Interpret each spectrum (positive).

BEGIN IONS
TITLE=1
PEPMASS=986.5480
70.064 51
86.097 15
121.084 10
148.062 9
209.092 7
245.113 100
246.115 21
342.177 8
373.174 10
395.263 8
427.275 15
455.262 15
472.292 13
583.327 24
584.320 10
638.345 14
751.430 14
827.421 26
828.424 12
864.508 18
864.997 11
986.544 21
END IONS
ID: Fragments with one fitting formula: 148.062 C6H6N5+, 86.097 C5H12N+. Formula: undetermined. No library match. tR 10.9 min.

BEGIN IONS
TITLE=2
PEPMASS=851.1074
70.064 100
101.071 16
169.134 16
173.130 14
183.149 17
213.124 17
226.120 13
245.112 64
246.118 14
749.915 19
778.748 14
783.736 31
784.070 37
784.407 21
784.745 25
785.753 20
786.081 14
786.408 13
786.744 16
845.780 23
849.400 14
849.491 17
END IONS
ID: Fragments with one fitting formula: 101.071 C4H9N2O+. Formula: undetermined. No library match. tR 10.9 min.

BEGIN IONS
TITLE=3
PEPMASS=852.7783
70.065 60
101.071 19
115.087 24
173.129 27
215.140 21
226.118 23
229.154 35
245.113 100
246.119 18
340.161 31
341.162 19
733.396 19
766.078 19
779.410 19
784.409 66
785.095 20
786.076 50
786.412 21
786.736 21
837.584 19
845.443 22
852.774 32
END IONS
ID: Fragments with one fitting formula: 115.087 C5H11N2O+, 101.071 C4H9N2O+, 70.065 C4H8N+. Possible markers: 70.065 (proline immonium). Formula: undetermined. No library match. tR 11.0 min.

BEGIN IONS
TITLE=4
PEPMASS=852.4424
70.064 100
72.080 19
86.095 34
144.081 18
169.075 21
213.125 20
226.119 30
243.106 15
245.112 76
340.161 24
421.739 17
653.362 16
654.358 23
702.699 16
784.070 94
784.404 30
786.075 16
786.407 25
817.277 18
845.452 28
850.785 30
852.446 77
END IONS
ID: Fragments with one fitting formula: 144.081 C10H10N+. Formula: undetermined. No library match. tR 11.0 min.

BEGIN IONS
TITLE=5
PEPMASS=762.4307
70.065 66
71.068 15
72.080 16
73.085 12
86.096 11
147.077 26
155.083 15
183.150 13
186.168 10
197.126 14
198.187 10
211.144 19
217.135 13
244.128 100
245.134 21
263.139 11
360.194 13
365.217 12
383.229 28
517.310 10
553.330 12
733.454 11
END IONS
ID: Fragments with one fitting formula: 86.096 C5H12N+, 70.065 C4H8N+. Possible markers: 70.065 (proline immonium). Formula: undetermined. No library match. tR 11.0 min.

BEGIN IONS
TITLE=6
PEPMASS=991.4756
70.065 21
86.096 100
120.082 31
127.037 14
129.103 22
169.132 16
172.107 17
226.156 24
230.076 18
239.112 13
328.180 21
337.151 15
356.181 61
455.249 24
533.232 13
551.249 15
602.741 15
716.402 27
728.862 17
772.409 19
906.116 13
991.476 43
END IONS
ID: Fragments with one fitting formula: 172.107 C7H14N3O2+, 86.096 C5H12N+, 70.065 C4H8N+. Possible markers: 86.096 (leucine or isoleucine immonium), 70.065 (proline immonium). Formula: undetermined. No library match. tR 11.1 min.

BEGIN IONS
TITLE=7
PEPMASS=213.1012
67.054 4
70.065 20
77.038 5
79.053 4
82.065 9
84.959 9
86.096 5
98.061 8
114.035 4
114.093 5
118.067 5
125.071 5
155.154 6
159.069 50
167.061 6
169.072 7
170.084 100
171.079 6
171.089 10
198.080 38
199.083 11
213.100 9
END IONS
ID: C13H13N2O+; most likely C13H12N2O as [M+H]+. No structure assigned. This scan alone may not settle the call. tR 11.1 min.
Candidates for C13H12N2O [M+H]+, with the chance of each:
- Harmine, COc1ccc2c(c1)[nH]c1c(C)nccc12 (23%)
- 6-Methoxyharman, COc1ccc2[nH]c3c(C)nccc3c2c1 (8%)
- not listed (69%)
Annotated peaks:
- 67.054 C5H7+
- 70.065 C4H8N+
- 77.038 C6H5+
- 82.065 C5H8N+
- 125.071 C6H9N2O+
- 159.069 C10H9NO+•
- 167.061 C11H7N2+
- 170.084 C11H10N2+•
- 213.100 precursor

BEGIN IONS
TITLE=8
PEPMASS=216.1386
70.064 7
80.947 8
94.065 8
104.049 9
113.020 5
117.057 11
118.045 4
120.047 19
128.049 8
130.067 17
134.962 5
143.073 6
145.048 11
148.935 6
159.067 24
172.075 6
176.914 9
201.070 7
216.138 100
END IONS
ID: C14H18NO+; most likely C14H17NO as [M+H]+. No structure assigned. tR 11.1 min.

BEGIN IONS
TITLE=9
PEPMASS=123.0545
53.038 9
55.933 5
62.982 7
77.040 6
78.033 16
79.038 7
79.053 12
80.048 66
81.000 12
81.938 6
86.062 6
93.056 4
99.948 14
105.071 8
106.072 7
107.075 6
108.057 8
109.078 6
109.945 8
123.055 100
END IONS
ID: Losses from the precursor: HNCO to 80.048, CH3NO to 78.033. Fragments with one fitting formula: 53.038 C4H5+. Formula: undetermined. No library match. tR 11.1 min.

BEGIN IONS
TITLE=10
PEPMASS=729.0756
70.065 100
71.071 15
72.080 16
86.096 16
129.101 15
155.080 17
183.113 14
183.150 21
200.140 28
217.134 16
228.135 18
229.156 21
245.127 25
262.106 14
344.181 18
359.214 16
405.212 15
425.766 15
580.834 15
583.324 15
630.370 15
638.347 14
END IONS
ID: Fragments with one fitting formula: 70.065 C4H8N+. Possible markers: 70.065 (proline immonium). Formula: undetermined. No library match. tR 11.1 min.

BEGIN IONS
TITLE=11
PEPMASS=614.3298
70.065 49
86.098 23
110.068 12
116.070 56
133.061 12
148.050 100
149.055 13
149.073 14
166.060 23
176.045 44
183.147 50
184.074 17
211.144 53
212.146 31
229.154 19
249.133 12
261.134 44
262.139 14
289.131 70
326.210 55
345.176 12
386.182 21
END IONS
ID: Fragments with one fitting formula: 116.070 C5H10NO2+, 70.065 C4H8N+. Possible markers: 70.065 (proline immonium). Formula: undetermined. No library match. tR 11.1 min.

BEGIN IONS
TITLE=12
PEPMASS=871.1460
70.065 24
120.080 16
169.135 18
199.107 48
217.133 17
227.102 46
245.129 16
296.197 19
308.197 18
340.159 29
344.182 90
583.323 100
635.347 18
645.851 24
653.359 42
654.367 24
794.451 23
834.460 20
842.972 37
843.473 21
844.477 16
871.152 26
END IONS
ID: Fragments with one fitting formula: 120.080 C8H10N+, 70.065 C4H8N+. Possible markers: 120.080 (phenylalanine immonium), 70.065 (proline immonium). Formula: undetermined. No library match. tR 11.1 min.

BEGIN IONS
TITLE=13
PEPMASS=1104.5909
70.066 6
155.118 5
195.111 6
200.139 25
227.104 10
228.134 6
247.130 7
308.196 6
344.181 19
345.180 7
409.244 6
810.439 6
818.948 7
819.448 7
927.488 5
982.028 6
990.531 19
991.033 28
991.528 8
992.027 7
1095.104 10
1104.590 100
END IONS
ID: Fragments with one fitting formula: 155.118 C8H15N2O+. Formula: undetermined. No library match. tR 11.2 min.

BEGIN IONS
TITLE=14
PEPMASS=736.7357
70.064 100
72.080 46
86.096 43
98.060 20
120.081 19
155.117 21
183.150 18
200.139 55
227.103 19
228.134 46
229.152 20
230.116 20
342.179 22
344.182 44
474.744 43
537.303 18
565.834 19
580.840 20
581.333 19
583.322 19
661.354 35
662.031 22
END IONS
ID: Fragments with one fitting formula: 120.081 C8H10N+, 98.060 C5H8NO+, 86.096 C5H12N+, 72.080 C4H10N+. Possible markers: 120.081 (phenylalanine immonium), 86.096 (leucine or isoleucine immonium). Formula: undetermined. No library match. tR 11.2 min.

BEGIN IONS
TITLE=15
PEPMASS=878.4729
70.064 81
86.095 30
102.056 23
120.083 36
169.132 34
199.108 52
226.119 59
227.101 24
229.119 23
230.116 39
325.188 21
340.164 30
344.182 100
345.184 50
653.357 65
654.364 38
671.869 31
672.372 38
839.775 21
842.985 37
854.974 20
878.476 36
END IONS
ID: Formula: undetermined. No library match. tR 11.2 min.

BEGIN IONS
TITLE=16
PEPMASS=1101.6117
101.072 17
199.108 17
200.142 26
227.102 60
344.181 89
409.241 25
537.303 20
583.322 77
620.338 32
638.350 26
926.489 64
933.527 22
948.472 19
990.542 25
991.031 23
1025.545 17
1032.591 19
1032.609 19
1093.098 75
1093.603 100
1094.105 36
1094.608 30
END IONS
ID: Formula: undetermined. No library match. tR 11.2 min.

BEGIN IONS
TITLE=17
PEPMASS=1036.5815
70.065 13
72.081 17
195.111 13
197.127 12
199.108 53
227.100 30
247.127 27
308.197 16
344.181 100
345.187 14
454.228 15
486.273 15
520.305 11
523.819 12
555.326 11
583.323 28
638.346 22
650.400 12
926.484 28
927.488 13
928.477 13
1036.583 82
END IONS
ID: Fragments with one fitting formula: 72.081 C4H10N+, 70.065 C4H8N+. Formula: undetermined. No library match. tR 11.2 min.

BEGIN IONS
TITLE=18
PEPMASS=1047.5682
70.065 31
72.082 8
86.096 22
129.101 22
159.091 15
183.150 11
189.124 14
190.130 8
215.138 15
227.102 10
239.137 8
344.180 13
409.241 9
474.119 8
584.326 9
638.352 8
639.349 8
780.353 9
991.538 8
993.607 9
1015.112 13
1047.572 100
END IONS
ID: Fragments with one fitting formula: 159.091 C10H11N2+, 86.096 C5H12N+, 70.065 C4H8N+. Possible markers: 159.091 (tryptophan immonium), 86.096 (leucine or isoleucine immonium), 70.065 (proline immonium). Formula: undetermined. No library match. tR 11.3 min.

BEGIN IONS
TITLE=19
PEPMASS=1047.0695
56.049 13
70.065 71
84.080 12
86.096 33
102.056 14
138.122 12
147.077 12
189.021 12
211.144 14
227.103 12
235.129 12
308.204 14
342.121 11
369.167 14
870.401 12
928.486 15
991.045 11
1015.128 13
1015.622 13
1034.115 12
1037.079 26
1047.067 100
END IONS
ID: Fragments with one fitting formula: 147.077 C5H11N2O3+, 86.096 C5H12N+, 84.080 C5H10N+, 70.065 C4H8N+, 56.049 C3H6N+. Possible markers: 86.096 (leucine or isoleucine immonium), 84.080 (lysine or pipecolate immonium), 70.065 (proline immonium). Formula: undetermined. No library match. tR 11.3 min.

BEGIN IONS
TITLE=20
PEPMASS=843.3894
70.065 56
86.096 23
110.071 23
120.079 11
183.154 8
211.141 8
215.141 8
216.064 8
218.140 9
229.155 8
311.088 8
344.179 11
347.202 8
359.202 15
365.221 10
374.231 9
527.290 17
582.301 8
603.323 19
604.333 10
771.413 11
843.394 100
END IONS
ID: Fragments with one fitting formula: 110.071 C5H8N3+, 86.096 C5H12N+, 70.065 C4H8N+. Possible markers: 110.071 (histidine immonium), 86.096 (leucine or isoleucine immonium), 70.065 (proline immonium). Formula: undetermined. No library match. tR 11.3 min.

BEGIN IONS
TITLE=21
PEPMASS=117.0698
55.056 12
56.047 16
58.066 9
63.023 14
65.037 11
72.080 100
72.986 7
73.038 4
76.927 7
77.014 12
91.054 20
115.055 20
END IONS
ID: Ion formula probably C9H9+. Much of the strong signal is not assigned to this ion. tR 11.4 min.

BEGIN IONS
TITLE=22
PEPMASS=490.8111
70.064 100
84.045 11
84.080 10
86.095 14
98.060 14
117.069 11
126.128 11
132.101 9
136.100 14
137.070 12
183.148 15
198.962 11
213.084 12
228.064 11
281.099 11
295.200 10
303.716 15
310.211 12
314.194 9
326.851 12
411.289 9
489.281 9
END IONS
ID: Fragments with one fitting formula: 126.128 C8H16N+, 117.069 C9H9+, 98.060 C5H8NO+, 84.045 C4H6NO+. Formula: undetermined. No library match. tR 11.4 min.

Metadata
Organism: Pseudomonas aeruginosa
Instrument: timsTOF Pro
Strain: isolate MHH17546
Material: bacterial cell pellet
Medium: LB medium
Time: grown to OD600 about 2
Method: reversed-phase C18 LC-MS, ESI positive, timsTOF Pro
Extract: methanol
Study: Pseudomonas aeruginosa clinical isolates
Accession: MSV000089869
